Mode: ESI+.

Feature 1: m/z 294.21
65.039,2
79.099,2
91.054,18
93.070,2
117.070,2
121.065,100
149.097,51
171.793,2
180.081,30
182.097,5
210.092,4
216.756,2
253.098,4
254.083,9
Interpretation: Fragments with one fitting formula: 91.054 C7H7+. Possible markers: 91.054 (benzyl or tropylium). Retention 5.9 min.

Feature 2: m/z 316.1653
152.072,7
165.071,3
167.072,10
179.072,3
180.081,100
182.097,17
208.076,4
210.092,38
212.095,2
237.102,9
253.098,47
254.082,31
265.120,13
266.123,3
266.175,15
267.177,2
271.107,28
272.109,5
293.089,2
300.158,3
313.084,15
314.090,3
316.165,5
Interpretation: Unknown. Retention 5.9 min.

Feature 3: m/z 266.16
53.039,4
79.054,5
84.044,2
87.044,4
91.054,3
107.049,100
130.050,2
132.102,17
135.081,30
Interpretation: Fragments with one fitting formula: 132.102 C6H14NO2+. Retention 6.0 min.

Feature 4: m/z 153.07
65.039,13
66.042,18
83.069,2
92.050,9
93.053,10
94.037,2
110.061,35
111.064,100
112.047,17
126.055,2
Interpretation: No annotation. Retention 6.1 min.

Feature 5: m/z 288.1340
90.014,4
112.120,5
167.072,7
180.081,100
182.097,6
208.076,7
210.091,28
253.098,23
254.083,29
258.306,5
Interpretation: No confident match or formula. Retention 6.2 min.

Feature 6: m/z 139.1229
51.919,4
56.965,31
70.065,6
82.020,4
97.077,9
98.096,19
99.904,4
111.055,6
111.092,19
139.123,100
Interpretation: Fragments with one fitting formula: 111.092 C6H11N2+, 98.096 C6H12N+, 97.077 C5H9N2+, 70.065 C4H8N+. Possible markers: 70.065 (proline immonium). Retention 6.2 min.

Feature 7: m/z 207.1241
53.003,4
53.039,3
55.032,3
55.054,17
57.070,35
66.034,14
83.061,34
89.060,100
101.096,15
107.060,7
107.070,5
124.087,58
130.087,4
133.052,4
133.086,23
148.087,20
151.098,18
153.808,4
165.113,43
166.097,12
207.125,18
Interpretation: Fragments with one fitting formula: 166.097 C8H12N3O+, 151.098 C7H11N4+, 148.087 C8H10N3+, 133.086 C6H13O3+, 124.087 C6H10N3+, 107.070 C4H11O3+, 107.060 C6H7N2+, 101.096 C6H13O+, 89.060 C4H9O2+, 83.061 C4H7N2+, 66.034 C4H4N+, 57.070 C4H9+, 55.054 C4H7+. Possible markers: 133.086 (polyethylene glycol unit), 89.060 (polyethylene glycol unit). Retention 6.6 min.

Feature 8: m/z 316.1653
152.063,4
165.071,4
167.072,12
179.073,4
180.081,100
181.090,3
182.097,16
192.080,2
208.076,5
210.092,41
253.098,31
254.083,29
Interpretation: No annotation. Retention 6.7 min.

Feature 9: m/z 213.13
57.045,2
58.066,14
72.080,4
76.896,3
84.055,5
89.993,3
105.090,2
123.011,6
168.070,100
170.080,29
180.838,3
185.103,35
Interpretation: Unassigned. Retention 6.9 min.

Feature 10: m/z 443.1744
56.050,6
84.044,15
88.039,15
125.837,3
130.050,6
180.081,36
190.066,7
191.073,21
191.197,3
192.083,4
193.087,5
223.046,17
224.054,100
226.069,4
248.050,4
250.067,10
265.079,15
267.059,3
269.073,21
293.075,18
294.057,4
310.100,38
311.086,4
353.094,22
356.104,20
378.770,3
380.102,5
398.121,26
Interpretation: Fragments with one fitting formula: 130.050 C5H8NO3+, 88.039 C3H6NO2+, 84.044 C4H6NO+, 56.050 C3H6N+. Possible markers: 84.044 (glutamate or glutamine fragment). Retention 7.2 min.

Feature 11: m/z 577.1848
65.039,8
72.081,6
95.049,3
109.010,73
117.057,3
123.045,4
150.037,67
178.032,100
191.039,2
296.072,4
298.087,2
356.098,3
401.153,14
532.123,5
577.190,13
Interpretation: Fragments with one fitting formula: 72.081 C4H10N+, 65.039 C5H5+. Retention 7.2 min.

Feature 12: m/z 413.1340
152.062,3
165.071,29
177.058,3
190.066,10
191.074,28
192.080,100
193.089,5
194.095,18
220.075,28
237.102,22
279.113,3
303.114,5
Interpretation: Fragments with one fitting formula: 165.071 C13H9+. Retention 7.2 min.

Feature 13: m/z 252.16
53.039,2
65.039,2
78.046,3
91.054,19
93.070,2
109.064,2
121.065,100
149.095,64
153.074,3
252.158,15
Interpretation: Fragments with one fitting formula: 121.065 C8H9O+, 91.054 C7H7+. Possible markers: 91.054 (benzyl or tropylium). Retention 7.3 min.

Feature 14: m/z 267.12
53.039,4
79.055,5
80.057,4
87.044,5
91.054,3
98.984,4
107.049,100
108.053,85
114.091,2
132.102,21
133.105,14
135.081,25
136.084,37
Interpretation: Fragments with one fitting formula: 132.102 C6H14NO2+, 79.055 C6H7+. Retention 7.3 min.

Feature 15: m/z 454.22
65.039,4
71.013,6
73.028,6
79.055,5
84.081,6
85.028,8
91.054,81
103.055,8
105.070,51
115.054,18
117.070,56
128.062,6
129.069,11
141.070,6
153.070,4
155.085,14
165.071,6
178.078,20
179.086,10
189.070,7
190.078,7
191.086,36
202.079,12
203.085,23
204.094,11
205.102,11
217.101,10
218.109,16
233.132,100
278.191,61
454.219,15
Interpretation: Fragments with one fitting formula: 155.085 C12H11+, 141.070 C11H9+, 129.069 C10H9+, 117.070 C9H9+, 115.054 C9H7+, 105.070 C8H9+, 103.055 C8H7+, 91.054 C7H7+, 85.028 C4H5O2+, 84.081 C5H10N+, 79.055 C6H7+, 73.028 C3H5O2+, 71.013 C3H3O2+. Possible markers: 91.054 (benzyl or tropylium). Retention 7.3 min.

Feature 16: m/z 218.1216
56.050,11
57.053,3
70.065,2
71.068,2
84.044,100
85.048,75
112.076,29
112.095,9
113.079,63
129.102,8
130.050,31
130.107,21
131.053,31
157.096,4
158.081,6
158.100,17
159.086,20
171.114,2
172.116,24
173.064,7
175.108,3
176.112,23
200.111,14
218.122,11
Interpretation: Composition C9H17N2O4+; not identified further. What was isolated is the M+1 isotope of that ion. Retention 7.4 min.

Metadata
Organism: Homo sapiens
Acquired on: Q Exactive
Material: urine
Smoking: ExSmoker
Method: pHILIC, Q Exactive, positive mode MS/MS
Clinical group: resistant hypertension patients
Extract: chloroform/methanol/water (1:3:1)
Data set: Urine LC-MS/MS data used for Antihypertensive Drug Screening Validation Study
Tags: urine, drug screening, metabolomics, antihypertensives, human, metabolism
